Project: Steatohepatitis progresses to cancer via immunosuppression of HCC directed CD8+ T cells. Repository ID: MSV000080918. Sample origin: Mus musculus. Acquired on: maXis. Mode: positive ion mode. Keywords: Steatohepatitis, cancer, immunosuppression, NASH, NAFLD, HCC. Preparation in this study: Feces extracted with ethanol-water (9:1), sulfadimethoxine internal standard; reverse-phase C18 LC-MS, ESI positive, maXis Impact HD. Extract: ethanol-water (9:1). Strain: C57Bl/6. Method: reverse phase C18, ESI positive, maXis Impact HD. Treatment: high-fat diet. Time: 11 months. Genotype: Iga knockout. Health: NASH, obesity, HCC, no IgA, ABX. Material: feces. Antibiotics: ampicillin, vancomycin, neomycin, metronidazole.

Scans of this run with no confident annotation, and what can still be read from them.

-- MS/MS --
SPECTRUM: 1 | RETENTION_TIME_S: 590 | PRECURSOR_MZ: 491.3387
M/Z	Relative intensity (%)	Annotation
81.067	10
83.084	8
95.086	11	C7H11+
123.118	8	C9H15+
144.057	6
151.151	11
171.116	6	C13H15+
173.136	9
183.043	9	C12H7O2+
209.154	10	C13H21O2+
223.170	11	C14H23O2+
239.131	8
279.189	6
279.232	100	C18H31O2+
280.230	9
365.296	6
417.239	6
473.371	6
475.378	6
488.325	8
489.291	7
489.357	35
Annotation: Tentative composition C29H47O6+. Another ion of the same compound would help confirm this. Estimated probability 0.56.

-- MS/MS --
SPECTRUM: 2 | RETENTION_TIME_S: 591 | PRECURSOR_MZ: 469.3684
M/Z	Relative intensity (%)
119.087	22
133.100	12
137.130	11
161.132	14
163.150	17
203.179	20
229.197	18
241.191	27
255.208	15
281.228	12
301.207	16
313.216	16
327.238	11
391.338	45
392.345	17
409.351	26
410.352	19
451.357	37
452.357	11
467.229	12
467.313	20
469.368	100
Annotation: Ion formula C31H49O3+; adduct and structure open.

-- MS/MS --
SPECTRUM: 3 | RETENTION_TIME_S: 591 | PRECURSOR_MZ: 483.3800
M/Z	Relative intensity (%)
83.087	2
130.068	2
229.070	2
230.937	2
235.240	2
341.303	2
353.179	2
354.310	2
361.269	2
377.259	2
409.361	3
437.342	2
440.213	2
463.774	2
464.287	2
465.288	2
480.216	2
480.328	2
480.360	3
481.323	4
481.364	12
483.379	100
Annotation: Tentative composition C30H52NaO3+. A better scan would help confirm this.

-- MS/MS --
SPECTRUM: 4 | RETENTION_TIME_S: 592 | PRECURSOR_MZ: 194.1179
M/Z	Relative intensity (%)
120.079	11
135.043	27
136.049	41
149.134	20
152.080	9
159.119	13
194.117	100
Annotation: Tentative composition C11H16NO2+.

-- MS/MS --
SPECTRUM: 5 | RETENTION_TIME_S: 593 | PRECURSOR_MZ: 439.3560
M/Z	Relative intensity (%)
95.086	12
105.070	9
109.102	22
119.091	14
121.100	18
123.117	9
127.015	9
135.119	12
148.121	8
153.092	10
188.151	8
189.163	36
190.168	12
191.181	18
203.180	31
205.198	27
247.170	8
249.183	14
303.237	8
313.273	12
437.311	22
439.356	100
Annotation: Ion formula C30H47O2+; adduct and structure open.

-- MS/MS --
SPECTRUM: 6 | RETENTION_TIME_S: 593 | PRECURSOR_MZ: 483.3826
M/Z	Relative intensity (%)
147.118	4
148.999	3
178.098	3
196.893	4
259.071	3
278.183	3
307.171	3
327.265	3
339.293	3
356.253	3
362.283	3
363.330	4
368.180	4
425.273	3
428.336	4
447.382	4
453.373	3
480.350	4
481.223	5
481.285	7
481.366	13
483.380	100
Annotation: Tentative composition C30H52NaO3+. A better scan would help confirm this.

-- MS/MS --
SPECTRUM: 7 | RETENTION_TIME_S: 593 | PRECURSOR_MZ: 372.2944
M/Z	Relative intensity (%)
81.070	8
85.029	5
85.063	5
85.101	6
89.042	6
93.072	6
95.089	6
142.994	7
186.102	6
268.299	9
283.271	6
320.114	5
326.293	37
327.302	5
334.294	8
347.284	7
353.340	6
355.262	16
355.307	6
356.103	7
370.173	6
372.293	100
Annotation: Ion formula C21H42NO2S+; adduct and structure open. A better scan would help confirm this.

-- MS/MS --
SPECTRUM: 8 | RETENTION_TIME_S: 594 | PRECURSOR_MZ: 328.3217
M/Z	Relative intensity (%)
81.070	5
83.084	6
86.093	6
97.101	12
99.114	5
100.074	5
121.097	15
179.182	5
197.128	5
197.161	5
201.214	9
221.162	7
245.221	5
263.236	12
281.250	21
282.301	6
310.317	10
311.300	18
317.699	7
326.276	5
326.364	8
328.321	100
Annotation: Tentative composition C20H42NO2+.

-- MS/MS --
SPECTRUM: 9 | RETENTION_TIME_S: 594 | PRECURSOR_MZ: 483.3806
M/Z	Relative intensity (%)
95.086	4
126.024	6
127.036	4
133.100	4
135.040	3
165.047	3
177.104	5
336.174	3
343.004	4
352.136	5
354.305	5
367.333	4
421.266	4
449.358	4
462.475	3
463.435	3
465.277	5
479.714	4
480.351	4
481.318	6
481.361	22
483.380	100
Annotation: Ion formula C30H52NaO3+; adduct and structure open. A better scan would help confirm this.

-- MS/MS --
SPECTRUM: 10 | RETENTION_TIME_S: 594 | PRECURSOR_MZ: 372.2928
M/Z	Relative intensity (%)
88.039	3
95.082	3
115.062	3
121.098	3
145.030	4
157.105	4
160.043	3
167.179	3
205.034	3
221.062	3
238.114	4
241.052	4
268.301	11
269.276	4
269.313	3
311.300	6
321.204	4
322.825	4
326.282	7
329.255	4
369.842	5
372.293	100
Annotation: Ion formula C21H42NO2S+; adduct and structure open. A better scan would help confirm this.

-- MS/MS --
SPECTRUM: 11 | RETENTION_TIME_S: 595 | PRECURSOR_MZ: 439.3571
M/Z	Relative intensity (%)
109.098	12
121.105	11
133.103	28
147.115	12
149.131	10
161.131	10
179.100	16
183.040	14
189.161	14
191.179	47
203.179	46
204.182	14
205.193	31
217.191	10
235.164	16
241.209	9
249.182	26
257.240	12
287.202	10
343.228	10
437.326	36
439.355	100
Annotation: Ion formula C30H47O2+; adduct and structure open.

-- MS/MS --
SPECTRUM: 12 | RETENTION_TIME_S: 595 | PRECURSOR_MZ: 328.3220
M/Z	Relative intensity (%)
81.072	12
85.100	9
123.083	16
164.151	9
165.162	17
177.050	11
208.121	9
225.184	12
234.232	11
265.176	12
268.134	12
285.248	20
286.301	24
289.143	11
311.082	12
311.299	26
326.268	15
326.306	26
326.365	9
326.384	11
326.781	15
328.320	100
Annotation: Ion formula C20H42NO2+; adduct and structure open.

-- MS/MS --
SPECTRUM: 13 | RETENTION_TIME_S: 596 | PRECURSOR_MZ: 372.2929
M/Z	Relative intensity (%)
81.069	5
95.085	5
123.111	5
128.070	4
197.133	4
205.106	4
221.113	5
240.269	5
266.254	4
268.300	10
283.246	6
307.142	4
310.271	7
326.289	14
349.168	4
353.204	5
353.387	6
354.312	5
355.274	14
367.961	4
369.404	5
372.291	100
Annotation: Ion formula C21H42NO2S+; adduct and structure open. A better scan would help confirm this.

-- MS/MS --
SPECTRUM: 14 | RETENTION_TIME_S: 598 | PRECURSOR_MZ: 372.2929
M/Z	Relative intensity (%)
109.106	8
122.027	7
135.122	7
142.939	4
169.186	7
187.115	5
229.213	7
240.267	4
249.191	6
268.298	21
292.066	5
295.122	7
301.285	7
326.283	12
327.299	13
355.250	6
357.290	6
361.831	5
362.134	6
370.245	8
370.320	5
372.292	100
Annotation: Likely formula C21H41NO2S ([M+H]+, ion C21H42NO2S+).

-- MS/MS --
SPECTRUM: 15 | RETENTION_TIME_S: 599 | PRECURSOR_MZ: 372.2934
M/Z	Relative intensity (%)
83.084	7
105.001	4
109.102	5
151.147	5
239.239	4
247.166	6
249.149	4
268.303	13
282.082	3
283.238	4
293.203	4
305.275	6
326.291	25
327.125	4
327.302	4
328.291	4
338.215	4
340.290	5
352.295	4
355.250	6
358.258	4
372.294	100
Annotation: Tentative composition C21H42NO2S+.

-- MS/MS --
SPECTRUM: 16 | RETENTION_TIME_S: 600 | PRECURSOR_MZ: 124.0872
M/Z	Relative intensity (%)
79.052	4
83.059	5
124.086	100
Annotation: Ion formula C6H10N3+; adduct and structure open. A better scan would help confirm this.

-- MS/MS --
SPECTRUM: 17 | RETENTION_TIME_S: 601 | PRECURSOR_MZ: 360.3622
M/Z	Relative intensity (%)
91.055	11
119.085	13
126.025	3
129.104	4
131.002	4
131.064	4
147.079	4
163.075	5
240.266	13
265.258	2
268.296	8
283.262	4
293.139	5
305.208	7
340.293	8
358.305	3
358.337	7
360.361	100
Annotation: Ion formula C25H46N+; adduct and structure open.

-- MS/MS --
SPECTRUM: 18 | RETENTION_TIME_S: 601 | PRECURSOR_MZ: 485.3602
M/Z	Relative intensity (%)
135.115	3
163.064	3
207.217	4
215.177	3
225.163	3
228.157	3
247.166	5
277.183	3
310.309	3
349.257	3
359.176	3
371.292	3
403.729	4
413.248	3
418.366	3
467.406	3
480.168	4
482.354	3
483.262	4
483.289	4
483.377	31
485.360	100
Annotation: Tentative composition C31H49O4+. A better scan would help confirm this.

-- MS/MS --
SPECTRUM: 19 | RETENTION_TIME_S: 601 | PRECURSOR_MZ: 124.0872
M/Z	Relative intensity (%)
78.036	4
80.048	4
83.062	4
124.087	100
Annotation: Tentative composition C6H10N3+. A better scan would help confirm this.

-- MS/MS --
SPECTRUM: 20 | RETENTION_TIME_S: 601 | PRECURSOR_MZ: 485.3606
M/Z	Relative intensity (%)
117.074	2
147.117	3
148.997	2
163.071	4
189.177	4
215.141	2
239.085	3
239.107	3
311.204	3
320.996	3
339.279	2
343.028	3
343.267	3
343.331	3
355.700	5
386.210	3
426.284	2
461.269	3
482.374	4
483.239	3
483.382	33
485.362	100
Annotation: Tentative composition C31H49O4+. A better scan would help confirm this.

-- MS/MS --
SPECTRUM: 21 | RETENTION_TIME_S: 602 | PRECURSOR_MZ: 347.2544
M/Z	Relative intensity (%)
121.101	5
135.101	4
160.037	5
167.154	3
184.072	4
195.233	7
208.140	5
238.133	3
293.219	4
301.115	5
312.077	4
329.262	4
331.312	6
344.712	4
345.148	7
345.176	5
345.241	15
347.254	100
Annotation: Tentative composition C20H36NaO3+. A better scan would help confirm this.

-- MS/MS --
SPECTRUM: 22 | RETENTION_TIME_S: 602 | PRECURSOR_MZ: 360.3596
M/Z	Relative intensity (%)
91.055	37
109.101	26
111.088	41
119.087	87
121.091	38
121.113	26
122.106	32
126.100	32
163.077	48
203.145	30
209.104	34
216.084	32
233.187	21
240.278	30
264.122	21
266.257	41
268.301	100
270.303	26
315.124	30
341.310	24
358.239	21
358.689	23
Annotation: Tentative composition C25H46N+. A better scan would help confirm this.
